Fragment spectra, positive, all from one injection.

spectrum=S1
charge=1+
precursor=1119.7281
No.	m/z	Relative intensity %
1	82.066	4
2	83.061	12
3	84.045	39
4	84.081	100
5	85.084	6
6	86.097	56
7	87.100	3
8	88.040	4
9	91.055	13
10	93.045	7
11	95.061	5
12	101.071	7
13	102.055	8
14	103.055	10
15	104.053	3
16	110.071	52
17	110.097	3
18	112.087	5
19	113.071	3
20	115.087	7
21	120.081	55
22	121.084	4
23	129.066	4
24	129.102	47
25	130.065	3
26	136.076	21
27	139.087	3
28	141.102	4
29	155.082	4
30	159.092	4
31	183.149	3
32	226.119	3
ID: By mass alone: 120.081 C8H10N+, 115.087 C5H11N2O+, 112.087 C5H10N3+, 110.071 C5H8N3+, 103.055 C8H7+, 102.055 C4H8NO2+, 101.071 C4H9N2O+, 93.045 C5H5N2+, 91.055 C7H7+, 86.097 C5H12N+, 84.081 C5H10N+, 84.045 C4H6NO+, 83.061 C4H7N2+. Commonly read as 120.081 (phenylalanine immonium), 110.071 (histidine immonium), 86.097 (leucine or isoleucine immonium), though other structures fit. No confident formula. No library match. Observed at 6.1 min.

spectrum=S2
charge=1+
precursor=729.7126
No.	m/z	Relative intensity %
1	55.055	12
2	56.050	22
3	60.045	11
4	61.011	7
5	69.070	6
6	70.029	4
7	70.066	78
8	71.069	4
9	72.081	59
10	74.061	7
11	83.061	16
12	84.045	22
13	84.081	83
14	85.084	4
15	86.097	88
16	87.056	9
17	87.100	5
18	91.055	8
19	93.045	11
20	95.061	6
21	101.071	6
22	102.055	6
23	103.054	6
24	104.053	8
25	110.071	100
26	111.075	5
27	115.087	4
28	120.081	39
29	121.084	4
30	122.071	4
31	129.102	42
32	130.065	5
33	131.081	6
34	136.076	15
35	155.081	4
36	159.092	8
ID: By mass alone: 159.092 C10H11N2+, 131.081 C5H11N2O2+, 120.081 C8H10N+, 110.071 C5H8N3+, 103.054 C8H7+, 102.055 C4H8NO2+, 101.071 C4H9N2O+, 95.061 C5H7N2+, 93.045 C5H5N2+, 91.055 C7H7+, 87.056 C3H7N2O+, 86.097 C5H12N+, 84.081 C5H10N+, 84.045 C4H6NO+, 83.061 C4H7N2+, 74.061 C3H8NO+, 72.081 C4H10N+, 70.066 C4H8N+, 69.070 C5H9+, 60.045 C2H6NO+, 56.050 C3H6N+, 55.055 C4H7+. Commonly read as 120.081 (phenylalanine immonium), 110.071 (histidine immonium), 86.097 (leucine or isoleucine immonium), though other structures fit. No confident formula. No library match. Observed at 6.0 min.

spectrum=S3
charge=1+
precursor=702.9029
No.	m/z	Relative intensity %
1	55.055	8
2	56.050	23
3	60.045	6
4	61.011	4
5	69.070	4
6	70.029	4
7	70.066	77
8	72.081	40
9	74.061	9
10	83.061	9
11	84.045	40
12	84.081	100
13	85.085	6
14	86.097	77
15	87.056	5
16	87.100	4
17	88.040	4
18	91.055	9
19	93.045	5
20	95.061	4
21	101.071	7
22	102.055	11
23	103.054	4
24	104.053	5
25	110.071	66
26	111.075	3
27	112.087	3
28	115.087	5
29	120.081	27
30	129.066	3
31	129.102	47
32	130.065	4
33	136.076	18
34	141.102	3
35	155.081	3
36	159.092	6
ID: By mass alone: 159.092 C10H11N2+, 120.081 C8H10N+, 115.087 C5H11N2O+, 110.071 C5H8N3+, 102.055 C4H8NO2+, 101.071 C4H9N2O+, 91.055 C7H7+, 87.056 C3H7N2O+, 86.097 C5H12N+, 84.081 C5H10N+, 84.045 C4H6NO+, 83.061 C4H7N2+, 74.061 C3H8NO+, 72.081 C4H10N+, 70.066 C4H8N+, 60.045 C2H6NO+, 56.050 C3H6N+, 55.055 C4H7+. Commonly read as 120.081 (phenylalanine immonium), 110.071 (histidine immonium), 86.097 (leucine or isoleucine immonium), though other structures fit. No confident formula. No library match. Observed at 6.1 min.

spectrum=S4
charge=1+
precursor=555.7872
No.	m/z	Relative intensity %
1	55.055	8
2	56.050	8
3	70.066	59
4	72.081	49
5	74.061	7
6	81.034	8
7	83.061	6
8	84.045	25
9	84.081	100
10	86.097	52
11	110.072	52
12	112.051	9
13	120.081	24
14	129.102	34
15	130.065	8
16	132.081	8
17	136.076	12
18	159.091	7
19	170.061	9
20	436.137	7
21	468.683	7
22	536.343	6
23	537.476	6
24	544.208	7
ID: By mass alone: 159.091 C10H11N2+, 132.081 C9H10N+, 130.065 C9H8N+, 120.081 C8H10N+, 112.051 C4H6N3O+, 86.097 C5H12N+, 84.081 C5H10N+, 84.045 C4H6NO+, 83.061 C4H7N2+, 81.034 C5H5O+, 74.061 C3H8NO+, 72.081 C4H10N+, 70.066 C4H8N+, 56.050 C3H6N+, 55.055 C4H7+. Commonly read as 120.081 (phenylalanine immonium), 86.097 (leucine or isoleucine immonium), 84.081 (lysine or pipecolate immonium), though other structures fit. No confident formula. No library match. Observed at 6.0 min.

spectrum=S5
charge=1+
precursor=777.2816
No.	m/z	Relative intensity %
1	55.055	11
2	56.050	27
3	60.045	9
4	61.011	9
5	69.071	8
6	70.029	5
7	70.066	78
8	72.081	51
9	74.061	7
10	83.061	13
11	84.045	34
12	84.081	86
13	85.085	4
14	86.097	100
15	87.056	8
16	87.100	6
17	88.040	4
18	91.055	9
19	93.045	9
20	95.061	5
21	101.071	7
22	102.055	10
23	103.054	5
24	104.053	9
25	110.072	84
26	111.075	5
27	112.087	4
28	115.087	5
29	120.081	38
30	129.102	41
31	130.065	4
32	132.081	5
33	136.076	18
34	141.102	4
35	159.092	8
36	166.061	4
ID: By mass alone: 159.092 C10H11N2+, 120.081 C8H10N+, 115.087 C5H11N2O+, 102.055 C4H8NO2+, 101.071 C4H9N2O+, 93.045 C5H5N2+, 91.055 C7H7+, 87.056 C3H7N2O+, 86.097 C5H12N+, 84.081 C5H10N+, 84.045 C4H6NO+, 83.061 C4H7N2+, 74.061 C3H8NO+, 72.081 C4H10N+, 70.066 C4H8N+, 69.071 C5H9+, 60.045 C2H6NO+, 56.050 C3H6N+, 55.055 C4H7+. Commonly read as 120.081 (phenylalanine immonium), 86.097 (leucine or isoleucine immonium), 84.081 (lysine or pipecolate immonium), though other structures fit. No confident formula. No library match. Observed at 6.0 min.

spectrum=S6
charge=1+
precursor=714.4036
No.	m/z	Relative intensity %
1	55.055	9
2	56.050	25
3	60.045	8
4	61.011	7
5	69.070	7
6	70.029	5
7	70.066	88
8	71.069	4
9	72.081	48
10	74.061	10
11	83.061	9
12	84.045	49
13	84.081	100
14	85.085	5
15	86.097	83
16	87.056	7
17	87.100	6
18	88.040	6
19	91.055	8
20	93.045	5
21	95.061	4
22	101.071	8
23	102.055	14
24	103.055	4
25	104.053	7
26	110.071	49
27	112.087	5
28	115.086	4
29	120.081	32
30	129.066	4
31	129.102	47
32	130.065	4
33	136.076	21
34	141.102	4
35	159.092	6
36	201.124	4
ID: By mass alone: 159.092 C10H11N2+, 120.081 C8H10N+, 110.071 C5H8N3+, 102.055 C4H8NO2+, 101.071 C4H9N2O+, 91.055 C7H7+, 88.040 C3H6NO2+, 87.056 C3H7N2O+, 86.097 C5H12N+, 84.081 C5H10N+, 84.045 C4H6NO+, 83.061 C4H7N2+, 74.061 C3H8NO+, 72.081 C4H10N+, 70.066 C4H8N+, 69.070 C5H9+, 60.045 C2H6NO+, 56.050 C3H6N+, 55.055 C4H7+. Commonly read as 120.081 (phenylalanine immonium), 110.071 (histidine immonium), 86.097 (leucine or isoleucine immonium), though other structures fit. No confident formula. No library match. Observed at 6.0 min.

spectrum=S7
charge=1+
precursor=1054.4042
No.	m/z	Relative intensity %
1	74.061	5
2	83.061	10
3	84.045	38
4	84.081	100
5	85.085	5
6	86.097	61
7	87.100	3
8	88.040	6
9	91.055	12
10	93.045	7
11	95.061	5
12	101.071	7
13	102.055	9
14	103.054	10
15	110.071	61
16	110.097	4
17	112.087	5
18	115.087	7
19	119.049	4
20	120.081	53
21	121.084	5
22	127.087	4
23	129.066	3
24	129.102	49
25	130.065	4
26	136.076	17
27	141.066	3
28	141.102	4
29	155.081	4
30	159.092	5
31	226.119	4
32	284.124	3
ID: By mass alone: 159.092 C10H11N2+, 120.081 C8H10N+, 115.087 C5H11N2O+, 103.054 C8H7+, 102.055 C4H8NO2+, 101.071 C4H9N2O+, 95.061 C5H7N2+, 93.045 C5H5N2+, 91.055 C7H7+, 88.040 C3H6NO2+, 86.097 C5H12N+, 84.081 C5H10N+, 84.045 C4H6NO+, 83.061 C4H7N2+, 74.061 C3H8NO+. Commonly read as 120.081 (phenylalanine immonium), 86.097 (leucine or isoleucine immonium), 84.081 (lysine or pipecolate immonium), though other structures fit. No confident formula. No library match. Observed at 6.0 min.

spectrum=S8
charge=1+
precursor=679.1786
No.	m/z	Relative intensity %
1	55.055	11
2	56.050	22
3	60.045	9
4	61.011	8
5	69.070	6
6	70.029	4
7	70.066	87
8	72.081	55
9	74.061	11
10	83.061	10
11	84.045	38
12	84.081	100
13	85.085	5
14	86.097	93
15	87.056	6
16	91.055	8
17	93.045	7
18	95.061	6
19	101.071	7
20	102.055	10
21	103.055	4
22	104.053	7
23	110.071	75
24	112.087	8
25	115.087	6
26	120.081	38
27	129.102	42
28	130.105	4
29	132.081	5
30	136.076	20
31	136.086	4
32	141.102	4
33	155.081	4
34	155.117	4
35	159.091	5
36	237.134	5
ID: By mass alone: 159.091 C10H11N2+, 120.081 C8H10N+, 115.087 C5H11N2O+, 112.087 C5H10N3+, 110.071 C5H8N3+, 102.055 C4H8NO2+, 101.071 C4H9N2O+, 95.061 C5H7N2+, 93.045 C5H5N2+, 91.055 C7H7+, 87.056 C3H7N2O+, 86.097 C5H12N+, 84.081 C5H10N+, 84.045 C4H6NO+, 83.061 C4H7N2+, 74.061 C3H8NO+, 72.081 C4H10N+, 70.066 C4H8N+, 69.070 C5H9+, 60.045 C2H6NO+, 56.050 C3H6N+, 55.055 C4H7+. Commonly read as 120.081 (phenylalanine immonium), 110.071 (histidine immonium), 86.097 (leucine or isoleucine immonium), though other structures fit. No confident formula. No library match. Observed at 6.0 min.

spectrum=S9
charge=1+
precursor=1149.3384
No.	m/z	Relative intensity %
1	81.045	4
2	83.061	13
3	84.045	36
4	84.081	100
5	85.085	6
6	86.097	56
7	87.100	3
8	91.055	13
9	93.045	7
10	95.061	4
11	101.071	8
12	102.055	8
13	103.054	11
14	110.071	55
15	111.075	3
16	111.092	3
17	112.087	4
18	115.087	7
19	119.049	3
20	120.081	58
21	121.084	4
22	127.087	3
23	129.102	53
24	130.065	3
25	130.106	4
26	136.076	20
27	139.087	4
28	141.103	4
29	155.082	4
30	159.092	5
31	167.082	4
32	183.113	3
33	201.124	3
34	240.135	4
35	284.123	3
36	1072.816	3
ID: By mass alone: 159.092 C10H11N2+, 120.081 C8H10N+, 115.087 C5H11N2O+, 110.071 C5H8N3+, 103.054 C8H7+, 102.055 C4H8NO2+, 101.071 C4H9N2O+, 93.045 C5H5N2+, 91.055 C7H7+, 86.097 C5H12N+, 84.081 C5H10N+, 84.045 C4H6NO+, 83.061 C4H7N2+. Commonly read as 120.081 (phenylalanine immonium), 110.071 (histidine immonium), 86.097 (leucine or isoleucine immonium), though other structures fit. No confident formula. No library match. Observed at 6.1 min.

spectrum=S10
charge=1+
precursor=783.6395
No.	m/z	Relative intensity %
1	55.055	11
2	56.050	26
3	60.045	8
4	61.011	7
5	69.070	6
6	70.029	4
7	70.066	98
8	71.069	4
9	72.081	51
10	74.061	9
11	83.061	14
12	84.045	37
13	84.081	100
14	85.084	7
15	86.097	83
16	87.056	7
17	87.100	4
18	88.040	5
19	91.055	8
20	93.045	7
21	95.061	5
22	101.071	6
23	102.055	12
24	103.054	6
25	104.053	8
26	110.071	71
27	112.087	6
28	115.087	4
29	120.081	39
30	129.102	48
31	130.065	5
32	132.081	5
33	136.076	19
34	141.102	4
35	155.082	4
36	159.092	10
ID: By mass alone: 159.092 C10H11N2+, 130.065 C9H8N+, 120.081 C8H10N+, 110.071 C5H8N3+, 103.054 C8H7+, 102.055 C4H8NO2+, 101.071 C4H9N2O+, 95.061 C5H7N2+, 93.045 C5H5N2+, 91.055 C7H7+, 88.040 C3H6NO2+, 87.056 C3H7N2O+, 86.097 C5H12N+, 84.081 C5H10N+, 84.045 C4H6NO+, 83.061 C4H7N2+, 74.061 C3H8NO+, 72.081 C4H10N+, 70.066 C4H8N+, 69.070 C5H9+, 60.045 C2H6NO+, 56.050 C3H6N+, 55.055 C4H7+. Commonly read as 120.081 (phenylalanine immonium), 110.071 (histidine immonium), 86.097 (leucine or isoleucine immonium), though other structures fit. No confident formula. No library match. Observed at 6.0 min.

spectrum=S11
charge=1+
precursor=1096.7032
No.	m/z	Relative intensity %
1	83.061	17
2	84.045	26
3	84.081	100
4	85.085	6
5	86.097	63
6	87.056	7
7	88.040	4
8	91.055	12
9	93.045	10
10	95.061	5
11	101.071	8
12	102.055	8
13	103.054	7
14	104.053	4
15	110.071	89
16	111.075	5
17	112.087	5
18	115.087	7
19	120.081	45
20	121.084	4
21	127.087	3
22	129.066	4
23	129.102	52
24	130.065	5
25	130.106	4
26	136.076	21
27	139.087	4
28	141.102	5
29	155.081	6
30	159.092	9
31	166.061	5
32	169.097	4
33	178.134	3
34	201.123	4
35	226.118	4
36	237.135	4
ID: By mass alone: 159.092 C10H11N2+, 130.065 C9H8N+, 120.081 C8H10N+, 115.087 C5H11N2O+, 110.071 C5H8N3+, 103.054 C8H7+, 102.055 C4H8NO2+, 101.071 C4H9N2O+, 95.061 C5H7N2+, 93.045 C5H5N2+, 91.055 C7H7+, 87.056 C3H7N2O+, 86.097 C5H12N+, 84.081 C5H10N+, 84.045 C4H6NO+, 83.061 C4H7N2+. Commonly read as 120.081 (phenylalanine immonium), 110.071 (histidine immonium), 86.097 (leucine or isoleucine immonium), though other structures fit. No confident formula. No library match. Observed at 6.0 min.

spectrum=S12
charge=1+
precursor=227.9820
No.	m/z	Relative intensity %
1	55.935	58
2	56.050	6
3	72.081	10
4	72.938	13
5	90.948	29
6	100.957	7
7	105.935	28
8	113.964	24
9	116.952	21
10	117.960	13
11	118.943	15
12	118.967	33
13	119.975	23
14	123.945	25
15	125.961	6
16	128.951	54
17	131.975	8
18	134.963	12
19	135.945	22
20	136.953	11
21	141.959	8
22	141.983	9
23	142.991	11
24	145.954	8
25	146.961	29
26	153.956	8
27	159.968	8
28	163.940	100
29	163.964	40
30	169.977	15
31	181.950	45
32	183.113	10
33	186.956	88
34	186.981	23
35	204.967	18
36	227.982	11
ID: Reads as inorganic or metal-containing ion. Observed at 6.0 min.

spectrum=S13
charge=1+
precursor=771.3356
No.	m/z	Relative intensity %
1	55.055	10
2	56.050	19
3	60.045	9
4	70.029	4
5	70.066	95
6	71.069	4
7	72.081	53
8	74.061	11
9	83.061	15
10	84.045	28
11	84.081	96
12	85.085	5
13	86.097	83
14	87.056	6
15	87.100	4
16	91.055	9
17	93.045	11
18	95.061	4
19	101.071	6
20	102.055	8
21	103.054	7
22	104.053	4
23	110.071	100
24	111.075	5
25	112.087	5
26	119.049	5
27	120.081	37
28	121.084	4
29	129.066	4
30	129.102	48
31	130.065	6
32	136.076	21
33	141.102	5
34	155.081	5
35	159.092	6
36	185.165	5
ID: By mass alone: 159.092 C10H11N2+, 130.065 C9H8N+, 120.081 C8H10N+, 110.071 C5H8N3+, 103.054 C8H7+, 102.055 C4H8NO2+, 101.071 C4H9N2O+, 93.045 C5H5N2+, 91.055 C7H7+, 87.056 C3H7N2O+, 86.097 C5H12N+, 84.081 C5H10N+, 84.045 C4H6NO+, 83.061 C4H7N2+, 74.061 C3H8NO+, 72.081 C4H10N+, 70.066 C4H8N+, 60.045 C2H6NO+, 56.050 C3H6N+, 55.055 C4H7+. Commonly read as 120.081 (phenylalanine immonium), 110.071 (histidine immonium), 86.097 (leucine or isoleucine immonium), though other structures fit. No confident formula. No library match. Observed at 6.1 min.

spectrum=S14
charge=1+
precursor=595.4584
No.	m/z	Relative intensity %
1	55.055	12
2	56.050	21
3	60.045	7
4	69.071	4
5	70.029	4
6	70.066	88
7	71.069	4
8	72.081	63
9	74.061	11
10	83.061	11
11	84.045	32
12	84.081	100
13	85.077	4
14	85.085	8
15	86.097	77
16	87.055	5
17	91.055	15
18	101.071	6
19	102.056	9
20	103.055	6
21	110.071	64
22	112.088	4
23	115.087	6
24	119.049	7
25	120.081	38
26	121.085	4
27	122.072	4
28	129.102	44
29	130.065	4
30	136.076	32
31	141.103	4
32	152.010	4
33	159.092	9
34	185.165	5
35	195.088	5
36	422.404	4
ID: By mass alone: 159.092 C10H11N2+, 120.081 C8H10N+, 115.087 C5H11N2O+, 103.055 C8H7+, 102.056 C4H8NO2+, 101.071 C4H9N2O+, 91.055 C7H7+, 87.055 C3H7N2O+, 86.097 C5H12N+, 84.081 C5H10N+, 84.045 C4H6NO+, 83.061 C4H7N2+, 74.061 C3H8NO+, 72.081 C4H10N+, 70.066 C4H8N+, 60.045 C2H6NO+, 56.050 C3H6N+, 55.055 C4H7+. Commonly read as 120.081 (phenylalanine immonium), 91.055 (benzyl or tropylium), 86.097 (leucine or isoleucine immonium), though other structures fit. No confident formula. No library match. Observed at 6.0 min.

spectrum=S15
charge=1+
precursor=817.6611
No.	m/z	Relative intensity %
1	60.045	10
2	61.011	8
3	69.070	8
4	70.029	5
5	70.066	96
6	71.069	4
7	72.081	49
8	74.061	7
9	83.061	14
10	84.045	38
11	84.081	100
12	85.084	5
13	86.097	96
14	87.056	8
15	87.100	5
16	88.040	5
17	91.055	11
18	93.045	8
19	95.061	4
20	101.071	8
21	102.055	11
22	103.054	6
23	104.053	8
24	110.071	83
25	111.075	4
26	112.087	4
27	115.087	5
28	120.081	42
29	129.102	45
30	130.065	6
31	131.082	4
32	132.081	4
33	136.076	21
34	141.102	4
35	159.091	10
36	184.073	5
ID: By mass alone: 159.091 C10H11N2+, 130.065 C9H8N+, 120.081 C8H10N+, 115.087 C5H11N2O+, 110.071 C5H8N3+, 103.054 C8H7+, 102.055 C4H8NO2+, 101.071 C4H9N2O+, 93.045 C5H5N2+, 91.055 C7H7+, 88.040 C3H6NO2+, 87.056 C3H7N2O+, 86.097 C5H12N+, 84.081 C5H10N+, 84.045 C4H6NO+, 83.061 C4H7N2+, 74.061 C3H8NO+, 72.081 C4H10N+, 70.066 C4H8N+, 70.029 C3H4NO+, 69.070 C5H9+, 60.045 C2H6NO+. Commonly read as 120.081 (phenylalanine immonium), 110.071 (histidine immonium), 84.081 (lysine or pipecolate immonium), though other structures fit. No confident formula. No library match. Observed at 5.9 min.

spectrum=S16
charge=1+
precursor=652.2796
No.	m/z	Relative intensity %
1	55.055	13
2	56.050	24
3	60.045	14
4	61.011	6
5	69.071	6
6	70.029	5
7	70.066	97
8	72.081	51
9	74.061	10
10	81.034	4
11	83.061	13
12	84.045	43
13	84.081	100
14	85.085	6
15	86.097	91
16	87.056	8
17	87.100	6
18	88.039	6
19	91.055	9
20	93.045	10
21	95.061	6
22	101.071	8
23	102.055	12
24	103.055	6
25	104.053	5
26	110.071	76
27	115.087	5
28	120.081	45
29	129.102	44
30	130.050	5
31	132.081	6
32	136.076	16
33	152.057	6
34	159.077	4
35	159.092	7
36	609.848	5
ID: Ion formula probably C35H44Cl2N5O3+. Observed at 6.0 min.
Fragment ions: 159.092 C10H11N2+; 159.077 C6H11N2O3+; 152.057 C5H6N5O+; 136.076 C8H10NO+; 132.081 C9H10N+; 130.050 C5H8NO3+; 129.102 C6H13N2O+; 120.081 C8H10N+; 115.087 C5H11N2O+; 110.071 C5H8N3+; 103.055 C8H7+; 102.055 C4H8NO2+; 101.071 C4H9N2O+; 95.061 C5H7N2+; 93.045 C5H5N2+; 91.055 C7H7+; 88.039 C3H6NO2+; 87.056 C3H7N2O+; 86.097 C5H12N+; 84.081 C5H10N+; 84.045 C4H6NO+; 83.061 C4H7N2+; 81.034 C5H5O+; 74.061 C3H8NO+; 72.081 C4H10N+; 70.066 C4H8N+; 70.029 C3H4NO+; 69.071 C5H9+; 60.045 C2H6NO+; 56.050 C3H6N+; 55.055 C4H7+

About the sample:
Organism: Golden Syrian hamster
Acquired on: Q Exactive Plus
Material: spleen
Method: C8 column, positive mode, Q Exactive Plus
Treatment: antibiotics
Health: uninfected
Project: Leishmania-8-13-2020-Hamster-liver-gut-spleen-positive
